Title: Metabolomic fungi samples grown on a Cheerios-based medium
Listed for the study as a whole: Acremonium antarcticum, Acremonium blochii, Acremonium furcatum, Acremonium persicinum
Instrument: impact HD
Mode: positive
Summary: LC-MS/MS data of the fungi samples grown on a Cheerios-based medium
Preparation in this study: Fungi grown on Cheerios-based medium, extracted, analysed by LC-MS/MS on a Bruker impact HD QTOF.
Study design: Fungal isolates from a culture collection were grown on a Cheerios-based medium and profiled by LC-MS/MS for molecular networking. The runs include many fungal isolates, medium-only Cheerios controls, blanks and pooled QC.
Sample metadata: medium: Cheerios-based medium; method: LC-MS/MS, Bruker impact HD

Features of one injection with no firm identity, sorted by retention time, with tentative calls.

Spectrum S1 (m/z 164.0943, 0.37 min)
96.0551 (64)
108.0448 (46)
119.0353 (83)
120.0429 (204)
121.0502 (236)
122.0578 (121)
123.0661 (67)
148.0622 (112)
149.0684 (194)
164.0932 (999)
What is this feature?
[M+H]+ of C7H9N5; best candidate, uncertain: 6-dimethylaminopurine, CN(C)c1ncnc2nc[nH]c12. A better scan would help confirm this.
Annotated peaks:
96.0551: C4H6N3+ loss of C3H4N2
119.0353: C5H3N4+ loss of C2H7N
120.0429: C5H4N4+•
121.0502: C5H5N4+ loss of C2H5N
148.0622: C6H6N5+ loss of CH4
164.0932: C7H10N5+ precursor
Structure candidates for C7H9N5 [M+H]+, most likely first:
6-dimethylaminopurine, CN(C)c1ncnc2nc[nH]c12, p=59%
something else, p=41%

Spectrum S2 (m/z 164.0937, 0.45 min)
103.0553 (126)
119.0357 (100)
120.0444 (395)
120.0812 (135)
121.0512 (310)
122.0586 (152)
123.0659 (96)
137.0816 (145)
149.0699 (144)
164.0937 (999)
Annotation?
The ion is C7H10N5+. A better scan would help confirm this.

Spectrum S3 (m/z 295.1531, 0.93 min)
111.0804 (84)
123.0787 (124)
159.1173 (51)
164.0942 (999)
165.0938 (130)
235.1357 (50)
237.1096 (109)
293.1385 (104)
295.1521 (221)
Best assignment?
Likely Puromycin aminonucleoside, CN(C)c1ncnc2c1ncn2C1OC(CO)C(N)C1O (C12H18N6O3, [M+H]+).
Annotated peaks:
111.0804: C7H11O+ loss of C5H8N6O2
164.0942: C7H10N5+ (*n1cnc2c(N(C)C)ncnc21)
237.1096: C9H13N6O2+ loss of C3H6O
295.1521: C12H19N6O3+ precursor
Structure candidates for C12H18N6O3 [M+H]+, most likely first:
Puromycin aminonucleoside, CN(C)c1ncnc2c1ncn2C1OC(CO)C(N)C1O, p=81%
CN(C)c1ncnc2c1ncn2C1OC(CO)C(O)C1N, p=5%
something else, p=14%

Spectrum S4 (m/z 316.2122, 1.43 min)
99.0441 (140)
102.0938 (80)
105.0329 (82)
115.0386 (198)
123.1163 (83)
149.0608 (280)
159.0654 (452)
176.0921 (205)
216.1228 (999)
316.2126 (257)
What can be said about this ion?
[M+H]+ of C16H29NO5; best candidate, uncertain: COC(=O)CCC(=O)OCCN1C(C)(C)CC(O)CC1(C)C.
Annotated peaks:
99.0441: C5H7O2+
105.0329: C7H5O+
115.0386: C5H7O3+
123.1163: C9H15+ loss of C7H15NO5
149.0608: C9H9O2+ loss of C7H21NO3
159.0654: C7H11O4+ loss of C9H19NO
176.0921: C7H14NO4+ loss of C9H16O
216.1228: C10H18NO4+ loss of C6H12O
316.2126: C16H30NO5+ precursor
Structure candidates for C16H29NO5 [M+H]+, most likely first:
COC(=O)CCC(=O)OCCN1C(C)(C)CC(O)CC1(C)C, p=53%
C=C(CC(=O)OC)OOCCN1C(C)(C)CC(O)CC1(C)C, p=6%
COC(=O)CCC(=O)OCCN1C(C)(C)CCC(O)C1(C)C, p=3%
something else, p=38%

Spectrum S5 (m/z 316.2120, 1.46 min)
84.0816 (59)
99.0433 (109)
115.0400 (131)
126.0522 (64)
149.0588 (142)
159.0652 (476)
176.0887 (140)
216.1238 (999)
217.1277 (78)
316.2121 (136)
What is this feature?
[M+H]+ of C16H29NO5; best candidate, uncertain: COC(=O)CCC(=O)OCCN1C(C)(C)CC(O)CC1(C)C.
Annotated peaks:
84.0816: C5H10N+
99.0433: C5H7O2+
115.0400: C5H7O3+
159.0652: C7H11O4+ loss of C9H19NO
216.1238: C10H18NO4+ loss of C6H12O
316.2121: C16H30NO5+ precursor
Structure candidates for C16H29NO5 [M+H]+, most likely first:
COC(=O)CCC(=O)OCCN1C(C)(C)CC(O)CC1(C)C, p=53%
C=C(CC(=O)OC)OOCCN1C(C)(C)CC(O)CC1(C)C, p=6%
COC(=O)CCC(=O)OCCN1C(C)(C)CCC(O)C1(C)C, p=3%
something else, p=38%

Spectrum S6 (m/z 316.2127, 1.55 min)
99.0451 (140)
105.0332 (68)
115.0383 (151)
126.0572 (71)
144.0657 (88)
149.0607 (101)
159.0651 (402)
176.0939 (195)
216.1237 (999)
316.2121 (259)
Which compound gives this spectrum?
[M+H]+ of C16H29NO5; best candidate, uncertain: COC(=O)CCC(=O)OCCN1C(C)(C)CC(O)CC1(C)C. A better scan would help confirm this.
Annotated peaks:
99.0451: C5H7O2+
105.0332: C7H5O+
115.0383: C5H7O3+
144.0657: C6H10NO3+ loss of C10H20O2
149.0607: C9H9O2+ loss of C7H21NO3
159.0651: C7H11O4+ loss of C9H19NO
216.1237: C10H18NO4+ loss of C6H12O
316.2121: C16H30NO5+ precursor
Structure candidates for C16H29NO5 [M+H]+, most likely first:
COC(=O)CCC(=O)OCCN1C(C)(C)CC(O)CC1(C)C, p=67%
C=C(CC(=O)OC)OOCCN1C(C)(C)CC(O)CC1(C)C, p=3%
something else, p=30%

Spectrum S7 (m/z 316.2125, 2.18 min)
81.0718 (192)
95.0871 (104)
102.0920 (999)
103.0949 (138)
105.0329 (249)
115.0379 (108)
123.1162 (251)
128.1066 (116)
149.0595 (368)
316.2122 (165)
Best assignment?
C16H30NO5+; most likely C16H29NO5 as [M+H]+. No structure assigned.
Annotated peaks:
102.0920: C5H12NO+
105.0329: C7H5O+
123.1162: C9H15+ loss of C7H15NO5
128.1066: C7H14NO+ loss of C9H16O4
149.0595: C9H9O2+ loss of C7H21NO3
316.2122: C16H30NO5+ precursor
Structure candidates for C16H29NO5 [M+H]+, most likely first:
COC(=O)CCC(=O)OCCN1C(C)(C)CC(O)CC1(C)C, p=21%
COC(=O)CCC(=O)OC1CC(C)(C)N(CCO)C(C)(C)C1 (in silico), p=6%
something else, p=73%

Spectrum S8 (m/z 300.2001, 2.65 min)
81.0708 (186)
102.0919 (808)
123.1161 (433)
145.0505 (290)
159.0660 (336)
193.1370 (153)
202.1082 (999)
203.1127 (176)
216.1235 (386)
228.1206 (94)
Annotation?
Probably not a sample metabolite as such: magnesium adduct ion, MgC12H31NO4Na+.

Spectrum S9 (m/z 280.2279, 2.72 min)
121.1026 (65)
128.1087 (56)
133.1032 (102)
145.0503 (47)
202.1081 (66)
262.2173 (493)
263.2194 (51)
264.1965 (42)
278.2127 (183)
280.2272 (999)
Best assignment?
C17H30NO2+; most likely C17H29NO2 as [M+H]+. No structure assigned.

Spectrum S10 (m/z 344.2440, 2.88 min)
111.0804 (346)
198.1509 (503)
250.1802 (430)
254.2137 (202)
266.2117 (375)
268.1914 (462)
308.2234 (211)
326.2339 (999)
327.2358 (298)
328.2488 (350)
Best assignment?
C18H34NO5+; most likely C18H33NO5 as [M+H]+. No structure assigned.
Annotated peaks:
111.0804: C7H11O+
250.1802: C15H24NO2+ loss of C3H10O3
266.2117: C16H28NO2+ loss of C2H6O3
268.1914: C15H26NO3+ loss of C3H8O2
308.2234: C18H30NO3+ loss of 2 H2O
326.2339: C18H32NO4+ loss of H2O

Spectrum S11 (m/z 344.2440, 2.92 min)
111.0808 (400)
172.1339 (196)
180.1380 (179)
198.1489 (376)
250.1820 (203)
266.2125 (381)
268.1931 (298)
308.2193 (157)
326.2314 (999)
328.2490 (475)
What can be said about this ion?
The ion is C18H34NO5+.

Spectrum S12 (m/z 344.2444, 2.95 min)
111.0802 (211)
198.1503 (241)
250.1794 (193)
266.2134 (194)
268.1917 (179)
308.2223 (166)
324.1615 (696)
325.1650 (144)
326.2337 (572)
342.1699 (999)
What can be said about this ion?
Ion formula probably C18H34NO5+.

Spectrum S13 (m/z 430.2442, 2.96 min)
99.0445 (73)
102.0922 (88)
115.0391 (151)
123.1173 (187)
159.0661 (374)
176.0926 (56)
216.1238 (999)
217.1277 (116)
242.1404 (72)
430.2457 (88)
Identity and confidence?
Likely COC(=O)CCC(=O)OCCN1C(C)(C)CC(OC(=O)CCC(=O)OC)CC1(C)C (C21H35NO8, [M+H]+).
Annotated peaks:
99.0445: C5H7O2+
102.0922: C5H12NO+
115.0391: C5H7O3+ (*C(=O)CCC(=O)OC)
123.1173: C9H15+
159.0661: C7H11O4+ (*CCOC(=O)CCC(=O)OC)
176.0926: C7H14NO4+
216.1238: C10H18NO4+
430.2457: C21H36NO8+ precursor
Structure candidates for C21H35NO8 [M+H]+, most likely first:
COC(=O)CCC(=O)OCCN1C(C)(C)CC(OC(=O)CCC(=O)OC)CC1(C)C, p=78%
something else, p=22%

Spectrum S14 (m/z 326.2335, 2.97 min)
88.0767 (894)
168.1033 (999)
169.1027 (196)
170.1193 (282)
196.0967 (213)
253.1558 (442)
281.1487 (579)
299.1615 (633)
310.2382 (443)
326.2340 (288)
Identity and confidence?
The ion is C18H32NO4+. This ion alone may not settle the call.

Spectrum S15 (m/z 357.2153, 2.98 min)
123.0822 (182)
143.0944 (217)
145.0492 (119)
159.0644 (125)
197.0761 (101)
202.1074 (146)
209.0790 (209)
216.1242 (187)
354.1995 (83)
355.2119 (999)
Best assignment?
No confident match or formula.

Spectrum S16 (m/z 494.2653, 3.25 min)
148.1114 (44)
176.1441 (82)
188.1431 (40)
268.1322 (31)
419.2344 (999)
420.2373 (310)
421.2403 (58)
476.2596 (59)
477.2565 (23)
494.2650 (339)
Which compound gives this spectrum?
[M+H]+ of C28H35N3O5; best candidate, uncertain: Paraherquamide, CN1C(=O)C23CC4C1(CN2CCC3(C)O)CC1(C(O)=Nc2c1ccc1c2OC=CC(C)(C)O1)C4(C)C.
Annotated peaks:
148.1114: C10H14N+
176.1441: C12H18N+
188.1431: C13H18N+
419.2344: C26H31N2O3+ loss of C2H5NO2
Structure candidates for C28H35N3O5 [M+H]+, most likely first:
Paraherquamide, CN1C(=O)C23CC4C1(CN2CCC3(C)O)CC1(C(O)=Nc2c1ccc1c2OC=CC(C)(C)O1)C4(C)C, p=59%
CN1C(=O)C23CCCCN2C(O)C12CC1(C(=O)Nc4c1ccc1c4OC=CC(C)(C)O1)C(C)(C)C2C3, p=7%
Mangrovamide B, CC1CC23CC4C(CC5(C(=O)Nc6c5ccc5c6C(=O)CC(C)(C)O5)C4(C)C)(C[N+]2([O-])C1)N(C)C3=O, p=5%
Mangrovamide E, CC1CN2C(O)C34CC5(C(=O)Nc6c5ccc5c6C(=O)CC(C)(C)O5)C(C)(C)C3CC2(C1)C(=O)N4C, p=4%
something else, p=25%

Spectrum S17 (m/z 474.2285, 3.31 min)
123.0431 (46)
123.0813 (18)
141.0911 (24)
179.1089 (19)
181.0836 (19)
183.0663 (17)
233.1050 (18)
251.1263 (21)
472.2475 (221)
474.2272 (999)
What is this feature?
Small ions: 141.0911 C8H13O2+.

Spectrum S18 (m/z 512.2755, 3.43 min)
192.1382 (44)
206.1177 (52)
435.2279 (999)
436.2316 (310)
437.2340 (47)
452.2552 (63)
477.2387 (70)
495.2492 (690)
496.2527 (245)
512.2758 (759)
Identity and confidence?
Ranked ion formulas (unconfirmed): C24H44NNaO7P+ (85% of fragment height). Losses from the precursor: NH3 to 495.2492.

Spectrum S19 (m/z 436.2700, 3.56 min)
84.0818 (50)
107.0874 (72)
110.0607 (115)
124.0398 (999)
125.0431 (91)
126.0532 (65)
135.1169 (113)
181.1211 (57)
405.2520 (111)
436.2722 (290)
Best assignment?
Small ions: 135.1169 C10H15+, 124.0398 C6H6NO2+, 110.0607 C6H8NO+.

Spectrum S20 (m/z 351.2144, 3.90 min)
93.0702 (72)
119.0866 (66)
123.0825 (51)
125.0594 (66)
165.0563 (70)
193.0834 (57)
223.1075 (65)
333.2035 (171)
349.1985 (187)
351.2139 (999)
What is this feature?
Ion formula probably C18H32NaO5+. This spectrum alone may not be enough to confirm it.

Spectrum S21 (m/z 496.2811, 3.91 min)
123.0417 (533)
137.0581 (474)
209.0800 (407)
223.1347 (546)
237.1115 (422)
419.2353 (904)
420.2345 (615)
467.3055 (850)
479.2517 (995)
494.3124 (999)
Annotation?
No confident match or formula.

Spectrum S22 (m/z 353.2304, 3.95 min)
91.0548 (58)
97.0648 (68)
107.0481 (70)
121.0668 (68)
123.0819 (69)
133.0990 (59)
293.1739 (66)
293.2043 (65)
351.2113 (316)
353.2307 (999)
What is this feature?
Ion formula probably C18H34NaO5+. A better scan would help confirm this.

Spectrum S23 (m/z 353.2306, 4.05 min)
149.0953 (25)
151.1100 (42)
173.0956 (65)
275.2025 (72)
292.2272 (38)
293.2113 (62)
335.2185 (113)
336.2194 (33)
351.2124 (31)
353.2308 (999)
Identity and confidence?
Ion formula probably C18H34NaO5+.

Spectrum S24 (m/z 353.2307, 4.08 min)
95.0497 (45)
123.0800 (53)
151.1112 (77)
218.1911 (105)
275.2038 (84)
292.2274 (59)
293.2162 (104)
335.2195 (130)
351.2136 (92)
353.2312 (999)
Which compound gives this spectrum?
Ion formula probably C18H34NaO5+. A better scan would help confirm this.

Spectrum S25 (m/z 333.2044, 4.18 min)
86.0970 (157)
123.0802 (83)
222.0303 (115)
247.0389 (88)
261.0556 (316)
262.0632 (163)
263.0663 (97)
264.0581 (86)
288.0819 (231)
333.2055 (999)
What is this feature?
Small ions: 86.0970 C5H12N+. Possible markers: 86.0970 (leucine or isoleucine immonium).

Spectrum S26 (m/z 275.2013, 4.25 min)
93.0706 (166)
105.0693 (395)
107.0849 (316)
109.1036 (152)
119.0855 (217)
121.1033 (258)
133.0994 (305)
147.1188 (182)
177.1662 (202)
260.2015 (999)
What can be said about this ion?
The ion is C18H27O2+. Some main peaks are unassigned, so the spectrum may be mixed.

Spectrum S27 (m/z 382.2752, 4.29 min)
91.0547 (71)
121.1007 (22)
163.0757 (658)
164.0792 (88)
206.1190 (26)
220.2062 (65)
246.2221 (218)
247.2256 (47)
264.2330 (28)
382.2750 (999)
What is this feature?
Ion formula probably C25H36NO2+.
Annotated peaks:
91.0547: C7H7+
163.0757: C10H11O2+
220.2062: C15H26N+ loss of C10H10O2
246.2221: C17H28N+ loss of C8H8O2
264.2330: C17H30NO+ loss of C8H6O
382.2750: C25H36NO2+ precursor

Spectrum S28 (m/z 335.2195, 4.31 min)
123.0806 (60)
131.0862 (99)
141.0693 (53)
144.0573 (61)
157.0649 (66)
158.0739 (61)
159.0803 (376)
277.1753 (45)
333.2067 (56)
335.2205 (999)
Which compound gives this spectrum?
Tentatively the lipid FA 18:2;O2 (C18H32O4, [M+Na]+). A better scan would help confirm this.
Annotated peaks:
131.0862: C10H11+
141.0693: C11H9+ loss of C7H23NaO4
159.0803: C11H11O+ loss of C7H21NaO3
335.2205: C18H32NaO4+ precursor

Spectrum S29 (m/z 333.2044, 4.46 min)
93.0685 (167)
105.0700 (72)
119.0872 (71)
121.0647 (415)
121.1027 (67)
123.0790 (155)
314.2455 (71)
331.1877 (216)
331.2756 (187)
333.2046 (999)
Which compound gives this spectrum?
Ion formula probably C18H30NaO4+.
Annotated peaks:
105.0700: C8H9+
121.0647: C8H9O+
333.2046: C18H30NaO4+ precursor
Structure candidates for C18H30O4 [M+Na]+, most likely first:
Graphostromol E, CC(=O)OCC(C)(C)C(=O)CCC=CC=CC(C)(C)C(C)O, p=19%
something else, p=81%

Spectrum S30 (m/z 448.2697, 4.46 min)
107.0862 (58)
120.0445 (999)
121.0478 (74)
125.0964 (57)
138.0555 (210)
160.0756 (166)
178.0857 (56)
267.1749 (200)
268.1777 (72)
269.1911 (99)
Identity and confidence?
Ion formula probably C25H38NO6+.
Annotated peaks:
107.0862: C8H11+
120.0445: C7H6NO+
125.0964: C8H13O+
138.0555: C7H8NO2+
160.0756: C10H10NO+
178.0857: C10H12NO2+
267.1749: C19H23O+ loss of C6H15NO5
269.1911: C19H25O+ loss of C6H13NO5
